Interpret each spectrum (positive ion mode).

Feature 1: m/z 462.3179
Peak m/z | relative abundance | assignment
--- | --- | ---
85.1000 | 86 | C6H13+
89.0591 | 115 | 
113.1344 | 84 | 
133.0874 | 203 | 
227.2053 | 110 | 
283.1742 | 105 | 
283.2608 | 552 | 
284.2716 | 153 | 
308.7213 | 84 | 
311.2953 | 999 | C20H39O2+
-> Ion formula probably C27H44NO5+. A better scan would help confirm this. Confidence 0.86. It comes off at 8.0 min.

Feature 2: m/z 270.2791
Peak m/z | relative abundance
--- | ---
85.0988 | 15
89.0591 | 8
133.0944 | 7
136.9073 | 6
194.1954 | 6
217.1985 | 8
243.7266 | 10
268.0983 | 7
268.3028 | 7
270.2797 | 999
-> Ion formula probably C17H36NO+. It comes off at 7.7 min.

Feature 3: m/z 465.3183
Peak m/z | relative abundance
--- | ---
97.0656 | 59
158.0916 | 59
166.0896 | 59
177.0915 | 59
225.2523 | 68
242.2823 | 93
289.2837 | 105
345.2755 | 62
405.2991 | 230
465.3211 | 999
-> Ion formula probably C27H45O6+. A better scan would help confirm this. It comes off at 7.7 min.

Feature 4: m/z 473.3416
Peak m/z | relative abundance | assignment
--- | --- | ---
89.0593 | 193 | 
117.0915 | 72 | C6H13O2+
131.0726 | 35 | 
133.0852 | 204 | 
177.1124 | 141 | 
199.1266 | 39 | 
267.2681 | 51 | C18H35O+
311.2955 | 999 | C20H39O2+
312.2978 | 174 | 
471.3269 | 44 | 
-> [M+Na]+ of C31H46O2; a weak lead is Phylloquinone, CC(=CCC1=C(C)C(=O)c2ccccc2C1=O)CCCC(C)CCCC(C)CCCC(C)C or something close to it. A better scan would help confirm this. Confidence 0.51. It comes off at 7.9 min.
Candidates for C31H46O2 [M+Na]+, with the chance of each: Phylloquinone, CC(=CCC1=C(C)C(=O)c2ccccc2C1=O)CCCC(C)CCCC(C)CCCC(C)C, p=51% | something else, p=49%

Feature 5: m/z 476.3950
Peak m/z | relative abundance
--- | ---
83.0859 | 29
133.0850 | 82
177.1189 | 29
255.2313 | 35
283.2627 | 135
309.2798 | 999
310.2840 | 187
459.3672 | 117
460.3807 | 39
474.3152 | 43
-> Ion formula C26H54NO6+; adduct and structure open. Some main peaks are unassigned, so the spectrum may be mixed. It comes off at 7.7 min.

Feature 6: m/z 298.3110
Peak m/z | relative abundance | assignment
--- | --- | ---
81.0712 | 27 | 
85.0815 | 25 | 
97.1016 | 31 | C7H13+
128.0615 | 28 | 
186.1896 | 25 | 
256.2625 | 343 | C16H34NO+
257.2651 | 26 | 
259.2766 | 28 | 
279.2269 | 27 | 
298.3110 | 999 | C19H40NO+ precursor
-> Likely formula C19H39NO ([M+H]+, ion C19H40NO+). Likely class: Fatty Acyls. A better scan would help confirm this. Confidence 0.90. It comes off at 8.0 min.

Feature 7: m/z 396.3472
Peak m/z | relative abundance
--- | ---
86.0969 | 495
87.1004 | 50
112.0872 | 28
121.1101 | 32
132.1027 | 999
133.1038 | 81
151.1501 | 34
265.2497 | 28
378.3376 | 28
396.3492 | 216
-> Ion formula C24H46NO3+; adduct and structure open. A better scan would help confirm this. It comes off at 7.7 min.

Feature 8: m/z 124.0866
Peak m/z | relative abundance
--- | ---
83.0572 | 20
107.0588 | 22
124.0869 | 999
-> Ion formula probably C6H10N3+. A better scan would help confirm this. It comes off at 7.8 min.

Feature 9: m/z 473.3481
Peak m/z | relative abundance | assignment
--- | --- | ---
122.0382 | 49 | 
133.0889 | 102 | 
194.9389 | 85 | 
217.1982 | 52 | 
283.2627 | 999 | C18H35O2+
284.2643 | 250 | 
429.3499 | 82 | 
470.3129 | 262 | 
471.3174 | 201 | 
473.3457 | 327 | C26H49O7+ precursor
-> Ion formula probably C26H49O7+. Another ion of the same compound would help confirm this. Confidence 0.75. It comes off at 7.6 min.

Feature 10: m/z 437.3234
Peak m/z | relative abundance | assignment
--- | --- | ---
98.9839 | 140 | 
116.9913 | 15 | 
205.2009 | 13 | 
221.1490 | 15 | 
235.2429 | 13 | C17H31+
267.1711 | 14 | 
376.2866 | 12 | 
377.2671 | 16 | C21H38NaO4+
435.3057 | 37 | 
437.3233 | 999 | C24H46NaO5+ precursor
-> Ion formula probably C24H46NaO5+. Another ion of the same compound would help confirm this. Confidence 0.61. It comes off at 7.7 min.

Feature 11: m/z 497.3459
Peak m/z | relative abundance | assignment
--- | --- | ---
87.0442 | 69 | C4H7O2+
89.0603 | 227 | 
133.0858 | 200 | 
177.1126 | 139 | 
311.2932 | 999 | C20H39O2+
312.2965 | 226 | 
494.3191 | 167 | 
494.5699 | 146 | 
494.8187 | 130 | 
497.3458 | 530 | C26H50NaO7+ precursor
-> Ion formula probably C26H50NaO7+. Confidence 0.57. It comes off at 7.9 min.

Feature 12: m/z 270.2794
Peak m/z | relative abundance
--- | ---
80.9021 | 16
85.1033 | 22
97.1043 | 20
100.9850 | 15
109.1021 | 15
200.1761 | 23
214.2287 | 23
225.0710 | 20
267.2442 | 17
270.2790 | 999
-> Ion formula probably C17H36NO+. It comes off at 8.1 min.

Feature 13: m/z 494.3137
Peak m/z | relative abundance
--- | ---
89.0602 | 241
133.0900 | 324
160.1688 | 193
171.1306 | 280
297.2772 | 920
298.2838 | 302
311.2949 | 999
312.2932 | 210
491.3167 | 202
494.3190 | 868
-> Fragments with one fitting formula: 160.1688 C9H22NO+, 89.0602 C4H9O2+. Often a marker: 89.0602 (polyethylene glycol unit); isomers are possible. It comes off at 7.9 min.

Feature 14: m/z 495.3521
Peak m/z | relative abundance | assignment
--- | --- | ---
87.0431 | 32 | 
89.0600 | 207 | 
133.0868 | 265 | 
155.0967 | 24 | 
177.1130 | 154 | 
199.1277 | 32 | 
221.1384 | 45 | 
267.2680 | 27 | 
311.2942 | 999 | C20H39O2+
312.2982 | 187 | 
-> Ion formula probably C24H52N2O6P+. A better scan would help confirm this. Confidence 0.71. It comes off at 7.9 min.

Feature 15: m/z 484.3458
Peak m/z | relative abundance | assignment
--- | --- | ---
87.1021 | 100 | 
89.0583 | 149 | 
117.0911 | 100 | C6H13O2+
133.0919 | 171 | 
188.0941 | 149 | 
214.1552 | 369 | 
311.2943 | 999 | C20H39O2+
312.3015 | 252 | 
476.3334 | 110 | 
481.3500 | 149 | 
-> Ion formula probably C27H50NO4S+. Confidence 0.68. It comes off at 7.9 min.

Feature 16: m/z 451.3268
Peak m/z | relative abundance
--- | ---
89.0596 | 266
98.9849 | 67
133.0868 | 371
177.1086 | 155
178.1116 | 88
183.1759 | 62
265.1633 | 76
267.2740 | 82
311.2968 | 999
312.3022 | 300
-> Fragments with one fitting formula: 89.0596 C4H9O2+. Often a marker: 89.0596 (polyethylene glycol unit); isomers are possible. It comes off at 8.0 min.

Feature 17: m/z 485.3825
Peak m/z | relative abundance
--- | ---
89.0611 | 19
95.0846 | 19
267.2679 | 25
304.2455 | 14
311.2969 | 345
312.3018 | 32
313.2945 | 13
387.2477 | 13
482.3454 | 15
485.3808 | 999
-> Ion formula probably C28H53O6+. A better scan would help confirm this. It comes off at 8.0 min.

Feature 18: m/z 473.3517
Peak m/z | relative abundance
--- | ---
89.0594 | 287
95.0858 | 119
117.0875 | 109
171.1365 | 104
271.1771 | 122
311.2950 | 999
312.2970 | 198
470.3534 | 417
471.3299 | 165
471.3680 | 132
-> Fragments with one fitting formula: 95.0858 C7H11+, 89.0594 C4H9O2+. Often a marker: 89.0594 (polyethylene glycol unit); isomers are possible. It comes off at 7.9 min.

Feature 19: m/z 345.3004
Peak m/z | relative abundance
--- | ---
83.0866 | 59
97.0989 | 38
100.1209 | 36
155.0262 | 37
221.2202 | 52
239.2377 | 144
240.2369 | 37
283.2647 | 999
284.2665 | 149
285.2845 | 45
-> Ion formula C20H41O4+; adduct and structure open. A better scan would help confirm this. It comes off at 7.7 min.

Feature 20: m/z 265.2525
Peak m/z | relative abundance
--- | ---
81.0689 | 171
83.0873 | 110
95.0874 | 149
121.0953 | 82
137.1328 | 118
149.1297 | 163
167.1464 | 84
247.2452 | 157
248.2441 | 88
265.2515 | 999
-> Ion formula C18H33O+; adduct and structure open. It comes off at 7.7 min.

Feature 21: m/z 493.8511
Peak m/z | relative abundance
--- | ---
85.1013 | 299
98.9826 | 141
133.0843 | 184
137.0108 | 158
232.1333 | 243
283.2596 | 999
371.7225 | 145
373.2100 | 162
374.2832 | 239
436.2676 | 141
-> Fragments with one fitting formula: 85.1013 C6H13+. It comes off at 7.7 min.

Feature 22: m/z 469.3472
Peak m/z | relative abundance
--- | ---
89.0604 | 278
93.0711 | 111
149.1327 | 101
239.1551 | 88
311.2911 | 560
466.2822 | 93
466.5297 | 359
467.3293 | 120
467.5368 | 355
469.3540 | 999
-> Fragments with one fitting formula: 149.1327 C11H17+, 89.0604 C4H9O2+. Often a marker: 89.0604 (polyethylene glycol unit); isomers are possible. It comes off at 7.9 min.

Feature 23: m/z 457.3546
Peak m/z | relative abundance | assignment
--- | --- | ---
176.1568 | 81 | 
221.1214 | 71 | 
255.1472 | 57 | 
309.2811 | 69 | 
310.3233 | 69 | 
311.2952 | 934 | C20H39O2+
312.3005 | 93 | 
454.3199 | 65 | 
455.3246 | 50 | 
457.3516 | 999 | C26H49O6+ precursor
-> Ion formula probably C26H49O6+. Confidence 0.61. It comes off at 8.1 min.
Candidates for C26H48O6 [M+H]+, with the chance of each: 6-(2-octadecanoyloxyethoxy)-6-oxohexanoic acid, CCCCCCCCCCCCCCCCCC(=O)OCCOC(=O)CCCCC(=O)O, p=46% | something else, p=54%

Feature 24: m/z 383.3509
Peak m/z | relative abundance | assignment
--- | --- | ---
83.0845 | 45 | C6H11+
86.0963 | 51 | 
109.1011 | 999 | C8H13+
123.1079 | 47 | 
127.1121 | 338 | C8H15O+
128.1156 | 37 | 
338.3497 | 103 | 
365.3351 | 44 | 
381.2820 | 49 | 
383.3463 | 95 | 
-> Likely formula C24H46O3 ([M+H]+, ion C24H47O3+). Confidence 0.81. It comes off at 7.8 min.

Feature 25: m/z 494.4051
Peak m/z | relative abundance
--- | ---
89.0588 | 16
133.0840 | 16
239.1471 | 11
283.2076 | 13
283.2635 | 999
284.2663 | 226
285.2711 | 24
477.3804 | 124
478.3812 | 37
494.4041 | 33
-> Ion formula C26H56NO7+; adduct and structure open. Some main peaks are unassigned, so the spectrum may be mixed. It comes off at 7.6 min.

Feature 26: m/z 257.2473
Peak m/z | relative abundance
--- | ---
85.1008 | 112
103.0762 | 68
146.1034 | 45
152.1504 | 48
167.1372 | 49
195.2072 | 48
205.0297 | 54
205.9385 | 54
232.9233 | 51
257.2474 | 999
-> Likely formula C16H32O2 ([M+H]+, ion C16H33O2+). It comes off at 7.7 min.

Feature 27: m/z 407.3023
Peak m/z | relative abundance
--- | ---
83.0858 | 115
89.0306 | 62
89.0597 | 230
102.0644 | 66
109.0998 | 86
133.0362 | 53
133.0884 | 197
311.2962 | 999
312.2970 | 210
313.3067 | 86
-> Ion formula probably C21H43O7+. A better scan would help confirm this. It comes off at 8.0 min.

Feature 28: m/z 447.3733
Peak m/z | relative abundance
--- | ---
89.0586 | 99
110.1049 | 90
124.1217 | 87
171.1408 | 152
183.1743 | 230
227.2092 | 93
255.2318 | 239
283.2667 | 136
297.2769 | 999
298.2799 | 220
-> Fragments with one fitting formula: 89.0586 C4H9O2+. It comes off at 7.9 min.

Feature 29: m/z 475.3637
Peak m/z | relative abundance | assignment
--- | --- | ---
177.1138 | 30 | 
191.0906 | 48 | C8H15O5+
195.1770 | 31 | 
204.1508 | 39 | 
283.2635 | 124 | C18H35O2+
284.2663 | 38 | 
311.2943 | 999 | C20H39O2+
312.3040 | 251 | 
424.2036 | 37 | 
473.3473 | 31 | 
-> Likely 2-[2-[2-(2-octadecanoyloxyethoxy)ethoxy]ethoxy]acetic acid, CCCCCCCCCCCCCCCCCC(=O)OCCOCCOCCOCC(=O)O or a close isomer (C26H50O7, [M+H]+). Likely class: Carboxylic acids and derivatives. Confidence 0.78. It comes off at 8.0 min.
Candidates for C26H50O7 [M+H]+, with the chance of each: 2-[2-[2-(2-octadecanoyloxyethoxy)ethoxy]ethoxy]acetic acid, CCCCCCCCCCCCCCCCCC(=O)OCCOCCOCCOCC(=O)O, p=78% | something else, p=22%

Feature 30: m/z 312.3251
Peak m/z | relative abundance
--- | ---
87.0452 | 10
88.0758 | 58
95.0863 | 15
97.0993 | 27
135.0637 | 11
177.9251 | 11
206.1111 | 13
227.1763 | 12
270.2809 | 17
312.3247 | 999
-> Ion formula probably C20H42NO+. It comes off at 8.1 min.

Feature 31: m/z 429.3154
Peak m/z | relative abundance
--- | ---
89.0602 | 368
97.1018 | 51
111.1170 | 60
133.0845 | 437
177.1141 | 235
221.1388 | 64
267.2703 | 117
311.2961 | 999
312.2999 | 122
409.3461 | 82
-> Fragments with one fitting formula: 111.1170 C8H15+, 97.1018 C7H13+, 89.0602 C4H9O2+. Often a marker: 89.0602 (polyethylene glycol unit); isomers are possible. It comes off at 8.0 min.

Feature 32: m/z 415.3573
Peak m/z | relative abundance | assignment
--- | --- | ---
109.1003 | 103 | C8H13+
163.1104 | 90 | C11H15O+
171.1170 | 125 | C13H15+
173.1308 | 120 | 
311.2997 | 84 | 
380.3518 | 88 | 
397.3470 | 999 | C28H45O+
398.3481 | 277 | 
399.3556 | 107 | 
415.3525 | 331 | C28H47O2+ precursor
-> Ion formula probably C28H47O2+. Confidence 0.89. It comes off at 8.1 min.
Candidates for C28H46O2 [M+H]+, with the chance of each: C=C(CCC(C)C1CCC2C3=C(CCC21C)C1(C)CCC(O)CC1C(O)C3)C(C)C, p=15% | 24-methylenecholest-4-ene-3beta,6beta-diol, C=C(CCC(C)C1CCC2C3CC(O)C4=CC(O)CCC4(C)C3CCC12C)C(C)C, p=6% | C=C(CCC(C)C1CCC2C3CC(=O)C4CC(O)CCC4(C)C3CCC12C)C(C)C (in silico), p=5% | something else, p=74%

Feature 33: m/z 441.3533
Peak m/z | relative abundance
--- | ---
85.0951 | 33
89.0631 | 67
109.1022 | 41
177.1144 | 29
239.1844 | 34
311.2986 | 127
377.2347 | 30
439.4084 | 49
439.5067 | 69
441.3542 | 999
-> Ion formula probably C24H50NaO5+. Another ion of the same compound would help confirm this. It comes off at 8.0 min.

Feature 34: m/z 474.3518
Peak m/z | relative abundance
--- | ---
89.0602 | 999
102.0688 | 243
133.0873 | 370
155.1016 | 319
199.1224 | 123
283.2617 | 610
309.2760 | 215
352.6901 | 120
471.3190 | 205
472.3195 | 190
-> Fragments with one fitting formula: 89.0602 C4H9O2+. Often a marker: 89.0602 (polyethylene glycol unit); isomers are possible. It comes off at 7.7 min.

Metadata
Organism or sample type: Homo sapiens
Acquired on: maXis impact HD
Preparation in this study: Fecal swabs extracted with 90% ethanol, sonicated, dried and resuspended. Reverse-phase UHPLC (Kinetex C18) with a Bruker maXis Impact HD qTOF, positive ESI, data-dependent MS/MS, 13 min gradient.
Extract: 90% ethanol-water
Method: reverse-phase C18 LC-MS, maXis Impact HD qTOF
Material: stool (fecal swab)
Study: American Gut Phase 1 - Metabolomics
